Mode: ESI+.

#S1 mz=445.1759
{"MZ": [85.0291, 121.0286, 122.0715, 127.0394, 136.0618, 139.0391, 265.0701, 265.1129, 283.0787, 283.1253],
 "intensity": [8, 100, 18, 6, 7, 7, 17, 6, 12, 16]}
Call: Best ion formula, uncertain: C17H26N5O9+. What was isolated is the M+1 isotope of that ion. (p = 0.69). Elutes at 115 s.

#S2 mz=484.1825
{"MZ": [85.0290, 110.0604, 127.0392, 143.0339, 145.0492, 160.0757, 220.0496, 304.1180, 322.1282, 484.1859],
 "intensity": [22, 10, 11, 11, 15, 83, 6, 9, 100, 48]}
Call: Likely formula C22H29NO11 ([M+H]+, ion C22H30NO11+). (p = 0.82). Elutes at 116 s.
Fragment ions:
  m/z 484.1859 precursor
  m/z 322.1282 C16H20NO6+ (C6H10O5 lost)
  m/z 304.1180 C16H18NO5+ (C6H12O6 lost)
  m/z 160.0757 C10H10NO+
  m/z 145.0492 C6H9O4+
  m/z 143.0339 C6H7O4+
  m/z 127.0392 C6H7O3+
  m/z 110.0604 C6H8NO+
  m/z 85.0290 C4H5O2+

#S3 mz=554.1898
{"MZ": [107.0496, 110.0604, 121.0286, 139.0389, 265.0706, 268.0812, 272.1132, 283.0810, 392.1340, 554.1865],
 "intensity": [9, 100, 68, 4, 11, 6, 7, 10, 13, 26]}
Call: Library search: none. Ranked ion formulas (unconfirmed): C22H36NO13S+ (98% of fragment height). Fragments with one fitting formula: 110.0604 C6H8NO+, 107.0496 C7H7O+. Elutes at 116 s.

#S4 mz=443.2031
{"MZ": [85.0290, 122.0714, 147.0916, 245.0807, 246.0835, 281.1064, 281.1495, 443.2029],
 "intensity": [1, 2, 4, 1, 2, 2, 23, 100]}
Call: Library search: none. Ranked ion formulas (unconfirmed): C19H28N6NaO5+ (100% of fragment height). Losses from the precursor: C6H10O5 to 281.1495. Fragments with one fitting formula: 147.0916 C9H11N2+, 122.0714 C6H8N3+. Elutes at 116 s.

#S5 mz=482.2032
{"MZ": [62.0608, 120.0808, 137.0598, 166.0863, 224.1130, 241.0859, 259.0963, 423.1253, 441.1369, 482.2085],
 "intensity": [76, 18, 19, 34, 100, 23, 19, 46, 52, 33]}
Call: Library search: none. No confident formula. Fragments with one fitting formula: 120.0808 C8H10N+, 62.0608 C2H8NO+. Often a marker: 120.0808 (phenylalanine immonium); isomers are possible. Elutes at 122 s.

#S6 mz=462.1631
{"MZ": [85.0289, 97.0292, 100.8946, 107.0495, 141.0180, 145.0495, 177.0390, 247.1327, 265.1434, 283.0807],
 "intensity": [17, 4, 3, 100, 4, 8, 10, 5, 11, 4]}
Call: Best ion formula, uncertain: C19H28NO12+. (p = 0.53). Elutes at 125 s.
Fragment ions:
  m/z 265.1434 C15H21O4+ (C4H7NO8 lost)
  m/z 247.1327 C15H19O3+
  m/z 177.0390 C6H9O6+
  m/z 145.0495 C6H9O4+
  m/z 107.0495 C7H7O+
  m/z 85.0289 C4H5O2+

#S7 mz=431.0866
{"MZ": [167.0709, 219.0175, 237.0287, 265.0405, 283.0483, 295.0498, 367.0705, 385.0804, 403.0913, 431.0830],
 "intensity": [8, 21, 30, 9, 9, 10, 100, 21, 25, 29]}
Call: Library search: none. Ranked ion formulas (unconfirmed): C15H19N4O9S+ (87% of fragment height); C23H15N2O7+ (83% of fragment height). If right, neutral C15H18N4O9S, [M+H]+. If C15H19N4O9S+: fragment formulas: 403.0913 C14H19N4O8S+, 385.0804 C14H17N4O7S+, 367.0705 C14H15N4O6S+, 283.0483 C9H15O8S+, 167.0709 C9H11O3+. Losses from the precursor: CO to 403.0913, CH2O2 to 385.0804, CH2O2 + H2O to 367.0705. Elutes at 163 s.

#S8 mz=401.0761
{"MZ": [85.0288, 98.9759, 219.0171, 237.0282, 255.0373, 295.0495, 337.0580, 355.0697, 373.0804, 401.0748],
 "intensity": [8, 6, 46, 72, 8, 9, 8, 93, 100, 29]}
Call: Reads as metal adduct ion. This scan alone may not settle the call. (p = 0.70). Elutes at 163 s.

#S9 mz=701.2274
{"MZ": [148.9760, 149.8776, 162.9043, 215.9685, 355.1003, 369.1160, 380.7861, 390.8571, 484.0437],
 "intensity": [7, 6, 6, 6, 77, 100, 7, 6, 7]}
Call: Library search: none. Ranked ion formulas (unconfirmed): C34H39FN2O11P+ (72% of fragment height). If right, neutral C34H38FN2O11P, [M+H]+. Elutes at 163 s.

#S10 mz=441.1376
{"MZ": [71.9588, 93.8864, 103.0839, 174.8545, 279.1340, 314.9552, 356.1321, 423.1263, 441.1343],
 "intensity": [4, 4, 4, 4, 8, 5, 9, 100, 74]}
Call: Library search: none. Ranked ion formulas (unconfirmed): C19H20F3N4O5+ (61% of fragment height). Losses from the precursor: H2O to 423.1263. Elutes at 177 s.

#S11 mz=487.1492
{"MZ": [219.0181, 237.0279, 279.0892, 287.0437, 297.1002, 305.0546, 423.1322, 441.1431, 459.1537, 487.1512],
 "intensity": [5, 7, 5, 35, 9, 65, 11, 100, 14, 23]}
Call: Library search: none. Ranked ion formulas (unconfirmed): C27H23N2O7+ (87% of fragment height). If right, neutral C27H22N2O7, [M+H]+. If C27H23N2O7+: fragments: 459.1537 C26H23N2O6+, 441.1431 C26H21N2O5+, 305.0546 C17H9N2O4+. Losses from the precursor: CO to 459.1537, CH2O2 to 441.1431, CH2O2 + H2O to 423.1322. Elutes at 190 s.

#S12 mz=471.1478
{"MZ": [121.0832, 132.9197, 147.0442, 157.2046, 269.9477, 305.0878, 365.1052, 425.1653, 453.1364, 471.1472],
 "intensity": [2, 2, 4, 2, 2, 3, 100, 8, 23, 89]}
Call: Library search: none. No confident formula. Losses from the precursor: H2O to 453.1364. Elutes at 191 s.

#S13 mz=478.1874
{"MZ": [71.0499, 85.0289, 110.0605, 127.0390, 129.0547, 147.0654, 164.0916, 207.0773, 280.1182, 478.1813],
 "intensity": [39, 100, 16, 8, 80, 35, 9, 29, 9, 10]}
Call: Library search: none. Ranked ion formulas (unconfirmed): C22H33NNaO7S+ (89% of fragment height). Fragments with one fitting formula: 110.0605 C6H8NO+, 85.0289 C4H5O2+, 71.0499 C4H7O+. Elutes at 194 s.

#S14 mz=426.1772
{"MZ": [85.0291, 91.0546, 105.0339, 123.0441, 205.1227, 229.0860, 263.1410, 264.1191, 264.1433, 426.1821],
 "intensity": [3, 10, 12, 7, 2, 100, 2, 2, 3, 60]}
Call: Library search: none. No confident formula. Fragments with one fitting formula: 123.0441 C7H7O2+, 91.0546 C7H7+. Elutes at 199 s.

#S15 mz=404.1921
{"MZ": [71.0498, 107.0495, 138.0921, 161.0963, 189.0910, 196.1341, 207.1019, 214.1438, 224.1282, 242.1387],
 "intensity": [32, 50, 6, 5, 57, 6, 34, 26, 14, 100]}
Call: Best ion formula, uncertain: C18H30NO9+. (p = 0.53). Elutes at 202 s.
Fragment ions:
  m/z 242.1387 C12H20NO4+ (C6H10O5 lost)
  m/z 224.1282 C12H18NO3+ (C6H12O6 lost)
  m/z 214.1438 C11H20NO3+ (C7H10O6 lost)
  m/z 207.1019 C12H15O3+ (C6H15NO6 lost)
  m/z 196.1341 C11H18NO2+
  m/z 189.0910 C12H13O2+
  m/z 161.0963 C11H13O+
  m/z 107.0495 C7H7O+
  m/z 71.0498 C4H7O+

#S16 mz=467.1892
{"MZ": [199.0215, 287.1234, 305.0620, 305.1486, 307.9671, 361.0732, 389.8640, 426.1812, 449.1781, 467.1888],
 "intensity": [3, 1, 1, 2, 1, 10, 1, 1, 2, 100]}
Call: Best ion formula, uncertain: C21H32NaO10+. Elutes at 202 s.

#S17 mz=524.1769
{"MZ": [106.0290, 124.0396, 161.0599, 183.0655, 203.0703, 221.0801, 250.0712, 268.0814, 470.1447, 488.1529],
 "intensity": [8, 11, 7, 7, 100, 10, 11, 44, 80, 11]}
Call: Best ion formula, uncertain: C24H30NO12+. (p = 0.87). Elutes at 206 s.
Fragment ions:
  m/z 470.1447 C24H24NO9+ (3 H2O lost)
  m/z 268.0814 C12H14NO6+
  m/z 250.0712 C12H12NO5+
  m/z 221.0801 C12H13O4+
  m/z 203.0703 C12H11O3+
  m/z 183.0655 C9H11O4+
  m/z 161.0599 C10H9O2+

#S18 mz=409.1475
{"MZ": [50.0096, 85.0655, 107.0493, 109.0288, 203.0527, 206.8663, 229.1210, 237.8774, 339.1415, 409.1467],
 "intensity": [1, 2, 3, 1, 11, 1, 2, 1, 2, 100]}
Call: Best ion formula, uncertain: C18H26NaO9+. (p = 0.52). Elutes at 208 s.
Fragment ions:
  m/z 409.1467 precursor
  m/z 339.1415 C15H24NaO7+ (C3H2O2 lost)
  m/z 229.1210 C13H18NaO2+ (C5H8O7 lost)
  m/z 203.0527 C6H12NaO6+
  m/z 109.0288 C6H5O2+
  m/z 107.0493 C7H7O+
  m/z 85.0655 C5H9O+

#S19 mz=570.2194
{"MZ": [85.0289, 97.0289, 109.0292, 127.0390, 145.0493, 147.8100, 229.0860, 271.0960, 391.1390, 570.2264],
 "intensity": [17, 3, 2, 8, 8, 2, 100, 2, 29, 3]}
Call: Tentatively OCC1OC(OCC2OC(Oc3cc(O)cc(C=Cc4ccc(O)cc4)c3)C(O)C(O)C2O)C(O)C(O)C1O or a related isomer (C26H32O13, [M+NH4]+). Class: Stilbenes. (p = 0.51). Elutes at 212 s.
Fragment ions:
  m/z 391.1390 C20H23O8+ (C6H13NO5 lost)
  m/z 229.0860 C14H13O3+
  m/z 145.0493 C6H9O4+
  m/z 127.0390 C6H7O3+
  m/z 85.0289 C4H5O2+

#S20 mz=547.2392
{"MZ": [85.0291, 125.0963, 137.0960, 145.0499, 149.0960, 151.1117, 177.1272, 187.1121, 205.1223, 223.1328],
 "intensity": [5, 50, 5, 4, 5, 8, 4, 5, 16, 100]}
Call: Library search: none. Ranked ion formulas (unconfirmed): C25H39O13+ (100% of fragment height). If right, neutral C25H38O13, [M+H]+. If C25H39O13+: assigned ions: 223.1328 C13H19O3+, 205.1223 C13H17O2+, 187.1121 C13H15O+, 177.1272 C12H17O+, 151.1117 C10H15O+, 149.0960 C10H13O+, 137.0960 C9H13O+, 125.0963 C8H13O+, 85.0291 C4H5O2+. Losses from the precursor: C12H20O10 to 223.1328. Elutes at 213 s.

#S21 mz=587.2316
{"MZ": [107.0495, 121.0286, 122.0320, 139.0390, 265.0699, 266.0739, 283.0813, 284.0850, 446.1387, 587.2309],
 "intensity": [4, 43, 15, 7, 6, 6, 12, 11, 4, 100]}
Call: Likely formula C27H38O14 ([M+H]+, ion C27H39O14+). This scan alone may not settle the call. (p = 0.77). Elutes at 215 s.
Fragment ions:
  m/z 587.2309 precursor
  m/z 284.0850 C20H12O2+•
  m/z 283.0813 C13H15O7+
  m/z 265.0699 C13H13O6+
  m/z 139.0390 C7H7O3+
  m/z 121.0286 C7H5O2+
  m/z 107.0495 C7H7O+

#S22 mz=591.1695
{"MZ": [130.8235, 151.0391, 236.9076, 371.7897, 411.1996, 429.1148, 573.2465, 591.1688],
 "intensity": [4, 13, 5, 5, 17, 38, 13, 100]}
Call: Likely formula C26H32O14 ([M+Na]+, ion C26H32NaO14+). Class: Organooxygen compounds. This scan alone may not settle the call. (p = 0.90). Elutes at 216 s.
Ranked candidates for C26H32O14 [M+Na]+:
  O=C(OCc1ccccc1)c1c(OC2OC(CO)C(O)C(O)C2O)cccc1OC1OC(CO)C(O)C(O)C1O, p=19%
  O=C(OCc1ccccc1)c1cccc(OC2OC(CO)C(O)C(O)C2O)c1OC1OC(CO)C(O)C(O)C1O, p=9%
  not listed, p=72%
Fragment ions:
  m/z 591.1688 precursor
  m/z 429.1148 C20H22NaO9+ (C6H10O5 lost)
  m/z 151.0391 C8H7O3+

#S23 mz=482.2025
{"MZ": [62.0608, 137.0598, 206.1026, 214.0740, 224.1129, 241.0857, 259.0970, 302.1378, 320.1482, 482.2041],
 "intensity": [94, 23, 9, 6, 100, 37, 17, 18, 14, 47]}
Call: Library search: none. Ranked ion formulas (unconfirmed): C23H32NO10+ (88% of fragment height). If C23H32NO10+: main product ions: 320.1482 C17H22NO5+, 302.1378 C17H20NO4+, 259.0970 C15H15O4+, 241.0857 C15H13O3+, 224.1129 C8H18NO6+, 206.1026 C8H16NO5+, 137.0598 C8H9O2+. Losses from the precursor: C6H12O6 to 302.1378. Elutes at 219 s.

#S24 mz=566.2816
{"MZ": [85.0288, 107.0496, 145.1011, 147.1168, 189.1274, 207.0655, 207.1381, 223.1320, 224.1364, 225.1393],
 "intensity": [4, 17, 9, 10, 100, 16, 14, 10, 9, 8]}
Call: Likely formula C25H40O13 ([M+NH4]+, ion C25H44NO13+). This scan alone may not settle the call. (p = 0.87). Elutes at 220 s.
Fragment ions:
  m/z 223.1320 C13H19O3+
  m/z 207.1381 C13H19O2+
  m/z 207.0655 C11H11O4+
  m/z 189.1274 C13H17O+
  m/z 147.1168 C11H15+
  m/z 145.1011 C11H13+
  m/z 107.0496 C7H7O+

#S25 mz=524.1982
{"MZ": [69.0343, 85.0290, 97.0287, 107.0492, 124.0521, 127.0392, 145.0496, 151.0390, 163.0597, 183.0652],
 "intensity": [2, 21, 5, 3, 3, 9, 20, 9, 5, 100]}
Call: Tentatively COC(=O)c1ccc(OC2OC(CO)C(OC3OC(CO)C(O)C(O)C3O)C(O)C2O)c(OC)c1 or a related isomer (C21H30O14, [M+NH4]+). Class: Tannins. (p = 0.52). Elutes at 222 s.
Ranked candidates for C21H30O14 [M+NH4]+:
  COC(=O)c1ccc(OC2OC(CO)C(OC3OC(CO)C(O)C(O)C3O)C(O)C2O)c(OC)c1, p=19%
  COC(=O)c1ccc(OC2OC(COC3OC(CO)C(O)C(O)C3O)C(O)C(O)C2O)c(OC)c1 (in silico), p=5%
  not listed, p=76%
Fragment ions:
  m/z 183.0652 C9H11O4+
  m/z 163.0597 C6H11O5+
  m/z 151.0390 C8H7O3+
  m/z 145.0496 C6H9O4+
  m/z 127.0392 C6H7O3+
  m/z 97.0287 C5H5O2+
  m/z 85.0290 C4H5O2+

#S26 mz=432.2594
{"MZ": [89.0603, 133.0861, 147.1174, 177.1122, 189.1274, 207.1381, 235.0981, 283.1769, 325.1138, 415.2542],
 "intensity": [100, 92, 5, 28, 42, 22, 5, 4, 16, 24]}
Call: Likely formula C21H34O8 ([M+NH4]+, ion C21H38NO8+). This scan alone may not settle the call. (p = 0.76). Elutes at 235 s.
Fragment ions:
  m/z 283.1769 C12H27O7+ (C9H11NO lost)
  m/z 207.1381 C13H19O2+
  m/z 189.1274 C13H17O+
  m/z 177.1122 C8H17O4+
  m/z 147.1174 C11H15+
  m/z 133.0861 C6H13O3+
  m/z 89.0603 C4H9O2+

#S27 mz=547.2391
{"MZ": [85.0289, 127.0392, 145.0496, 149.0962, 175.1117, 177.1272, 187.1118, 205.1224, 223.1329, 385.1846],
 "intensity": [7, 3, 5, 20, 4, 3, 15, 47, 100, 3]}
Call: Best ion formula, uncertain: C25H39O13+. This scan alone may not settle the call. (p = 0.77). Elutes at 254 s.
Fragment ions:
  m/z 223.1329 C13H19O3+
  m/z 205.1224 C13H17O2+
  m/z 187.1118 C13H15O+
  m/z 149.0962 C10H13O+
  m/z 145.0496 C6H9O4+
  m/z 85.0289 C4H5O2+

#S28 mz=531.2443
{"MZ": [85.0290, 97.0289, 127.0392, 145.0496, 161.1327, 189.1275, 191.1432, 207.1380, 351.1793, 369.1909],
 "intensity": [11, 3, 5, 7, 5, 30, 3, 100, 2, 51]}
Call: Likely formula C25H38O12 ([M+H]+, ion C25H39O12+). (p = 0.75). Elutes at 256 s.
Fragment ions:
  m/z 369.1909 C19H29O7+ (C6H10O5 lost)
  m/z 207.1380 C13H19O2+
  m/z 189.1275 C13H17O+
  m/z 161.1327 C12H17+
  m/z 145.0496 C6H9O4+
  m/z 127.0392 C6H7O3+
  m/z 85.0290 C4H5O2+

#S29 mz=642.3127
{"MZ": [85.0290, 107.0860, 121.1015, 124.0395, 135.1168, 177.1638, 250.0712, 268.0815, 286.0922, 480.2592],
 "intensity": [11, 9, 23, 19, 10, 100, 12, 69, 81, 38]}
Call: Best ion formula, uncertain: C31H48NO13+. (p = 0.59). Elutes at 269 s.
Fragment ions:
  m/z 480.2592 C25H38NO8+ (C6H10O5 lost)
  m/z 286.0922 C12H16NO7+
  m/z 268.0815 C12H14NO6+
  m/z 250.0712 C12H12NO5+
  m/z 177.1638 C13H21+
  m/z 135.1168 C10H15+
  m/z 124.0395 C6H6NO2+
  m/z 121.1015 C9H13+
  m/z 107.0860 C8H11+
  m/z 85.0290 C4H5O2+

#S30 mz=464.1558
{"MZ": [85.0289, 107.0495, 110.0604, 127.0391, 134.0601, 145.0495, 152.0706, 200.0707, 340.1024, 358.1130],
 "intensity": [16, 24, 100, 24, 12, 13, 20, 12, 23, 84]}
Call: Likely formula C22H25NO10 ([M+H]+, ion C22H26NO10+). (p = 0.79). Elutes at 271 s.
Fragment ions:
  m/z 358.1130 C15H20NO9+ (C7H6O lost)
  m/z 340.1024 C15H18NO8+ (C7H8O2 lost)
  m/z 200.0707 C12H10NO2+
  m/z 152.0706 C8H10NO2+
  m/z 145.0495 C6H9O4+
  m/z 134.0601 C8H8NO+
  m/z 127.0391 C6H7O3+
  m/z 110.0604 C6H8NO+
  m/z 107.0495 C7H7O+
  m/z 85.0289 C4H5O2+

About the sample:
Source: Vanilla planifolia
Instrument: Orbitrap Fusion
Study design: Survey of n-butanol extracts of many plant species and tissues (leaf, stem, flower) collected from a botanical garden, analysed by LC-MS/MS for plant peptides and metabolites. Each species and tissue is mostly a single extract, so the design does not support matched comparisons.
Setting: botanical garden, adult live plants
Material: leaf
Project: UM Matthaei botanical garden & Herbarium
